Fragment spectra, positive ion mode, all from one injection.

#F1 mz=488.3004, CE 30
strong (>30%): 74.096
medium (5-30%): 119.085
Tentative composition C28H42NO6+. Confidence 0.81. tR 0.9 min.
Fragment ions: m/z 119.085 C9H11+; m/z 74.096 C4H12N+

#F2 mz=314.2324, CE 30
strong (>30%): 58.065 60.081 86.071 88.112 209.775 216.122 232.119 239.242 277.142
Tentative composition C17H32NO4+. Confidence 0.86. tR 0.9 min.
Fragment ions: m/z 216.122 C10H18NO4+; m/z 88.112 C5H14N+; m/z 60.081 C3H10N+; m/z 58.065 C3H8N+

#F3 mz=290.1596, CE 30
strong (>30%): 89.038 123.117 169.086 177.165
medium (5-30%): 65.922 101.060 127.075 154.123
Composition C13H24NO6+; not identified further. A better scan would help confirm this. Confidence 0.95. The spectrum may be mixed. tR 0.9 min.
Fragment ions: m/z 169.086 C9H13O3+; m/z 154.123 C9H16NO+; m/z 127.075 C7H11O2+; m/z 123.117 C9H15+; m/z 101.060 C5H9O2+; m/z 89.038 C7H5+

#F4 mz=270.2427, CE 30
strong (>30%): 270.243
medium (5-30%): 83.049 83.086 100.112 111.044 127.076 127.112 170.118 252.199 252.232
Tentative composition C16H32NO2+. Confidence 0.71. The spectrum may be mixed. tR 0.9 min.
Fragment ions: m/z 270.243 C16H32NO2+ precursor; m/z 252.232 C16H30NO+; m/z 127.112 C8H15O+; m/z 127.076 C7H11O2+; m/z 111.044 C6H7O2+; m/z 100.112 C6H14N+; m/z 83.086 C6H11+; m/z 83.049 C5H7O+

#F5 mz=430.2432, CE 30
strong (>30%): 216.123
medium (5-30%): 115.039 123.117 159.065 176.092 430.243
[M+H]+ of C21H35NO8, probably COC(=O)CCC(=O)OCCN1C(C)(C)CC(OC(=O)CCC(=O)OC)CC1(C)C. Class: Carboxylic acids and derivatives. Confidence 0.78. tR 0.9 min.
Structure candidates for C21H35NO8 [M+H]+, most likely first: COC(=O)CCC(=O)OCCN1C(C)(C)CC(OC(=O)CCC(=O)OC)CC1(C)C: 78%; other: 22%
Fragment ions: m/z 430.243 C21H36NO8+ precursor; m/z 216.123 C10H18NO4+; m/z 176.092 C7H14NO4+; m/z 159.065 C7H11O4+ (*CCOC(=O)CCC(=O)OC); m/z 123.117 C9H15+; m/z 115.039 C5H7O3+ (*C(=O)CCC(=O)OC)

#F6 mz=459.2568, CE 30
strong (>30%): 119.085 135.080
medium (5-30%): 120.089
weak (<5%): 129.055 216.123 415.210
By mass alone: 135.080 C9H11O+, 119.085 C9H11+. tR 0.9 min.

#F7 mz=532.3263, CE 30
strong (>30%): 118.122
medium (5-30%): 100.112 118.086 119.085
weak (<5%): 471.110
Tentative composition C30H46NO7+. This ion alone may not settle the call. Confidence 0.71. tR 0.9 min.
Fragment ions: m/z 119.085 C9H11+; m/z 118.122 C6H16NO+; m/z 118.086 C5H12NO2+; m/z 100.112 C6H14N+

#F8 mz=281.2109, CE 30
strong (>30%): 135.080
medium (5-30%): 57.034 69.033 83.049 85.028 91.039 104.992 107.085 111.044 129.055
Tentative composition C17H29O3+. Confidence 0.74. The spectrum may be mixed. tR 0.9 min.
Structure candidates for C17H28O3 [M+H]+, most likely first: Dihydropanaxacol, CCCCCCCC(O)C(O)CC#CC#CC(O)CC: 12%; other: 88%
Fragment ions: m/z 135.080 C9H11O+; m/z 129.055 C6H9O3+; m/z 111.044 C6H7O2+; m/z 107.085 C8H11+; m/z 91.039 C3H7O3+; m/z 85.028 C4H5O2+; m/z 83.049 C5H7O+; m/z 69.033 C4H5O+; m/z 57.034 C3H5O+

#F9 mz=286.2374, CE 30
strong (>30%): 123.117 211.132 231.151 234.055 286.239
Tentative composition C16H32NO3+. A better scan would help confirm this. tR 0.9 min.

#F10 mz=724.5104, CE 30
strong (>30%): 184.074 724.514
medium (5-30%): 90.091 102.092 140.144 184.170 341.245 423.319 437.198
By mass alone: 102.092 C5H12NO+, 90.091 C4H12NO+. tR 0.9 min.

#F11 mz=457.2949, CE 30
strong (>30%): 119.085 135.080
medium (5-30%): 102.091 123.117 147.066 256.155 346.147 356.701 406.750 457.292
By mass alone: 135.080 C9H11O+, 123.117 C9H15+, 119.085 C9H11+, 102.091 C5H12NO+. The spectrum may be mixed. tR 0.9 min.

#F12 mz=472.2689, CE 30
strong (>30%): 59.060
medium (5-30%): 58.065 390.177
By mass alone: 59.060 C2H7N2+, 58.065 C3H8N+. The spectrum may be mixed. tR 0.9 min.

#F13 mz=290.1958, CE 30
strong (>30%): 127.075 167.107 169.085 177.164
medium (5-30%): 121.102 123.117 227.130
C14H28NO5+; most likely C14H24O5 as [M+NH4]+. No structure assigned. The spectrum may be mixed. tR 0.9 min.

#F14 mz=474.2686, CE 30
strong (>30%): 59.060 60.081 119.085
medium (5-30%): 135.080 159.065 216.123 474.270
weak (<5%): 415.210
Formula candidates: C22H37N5NaO5+ (96% of fragment height). By mass alone: 159.065 C7H11O4+, 135.080 C9H11O+, 119.085 C9H11+, 60.081 C3H10N+, 59.060 C2H7N2+. The spectrum may be mixed. tR 0.9 min.

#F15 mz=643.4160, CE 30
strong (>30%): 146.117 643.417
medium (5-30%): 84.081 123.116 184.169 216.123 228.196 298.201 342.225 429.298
Tentative composition C33H59N2O10+. Confidence 0.55. tR 0.9 min.
Fragment ions: m/z 643.417 C33H59N2O10+ precursor; m/z 298.201 C16H28NO4+; m/z 228.196 C13H26NO2+; m/z 216.123 C10H18NO4+; m/z 184.169 C11H22NO+; m/z 146.117 C7H16NO2+; m/z 123.116 C9H15+; m/z 84.081 C5H10N+

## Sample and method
Organism: Caenorhabditis elegans
Mass spectrometer: Thermo Orbitrap ID-X Tribrid
Run details: medium: NGM plates with OP50, 51 mM NaCl; time: day 1 adult; method: positive mode lipidomics, C18; material: whole worms (day 1 adults); genotype: osm-8(dr170) mutant; chromatography: Reversed phase; Thermo Accucore Vanquish C18+ UHPLC (100 x 2.1mm, 1.5um)
Study: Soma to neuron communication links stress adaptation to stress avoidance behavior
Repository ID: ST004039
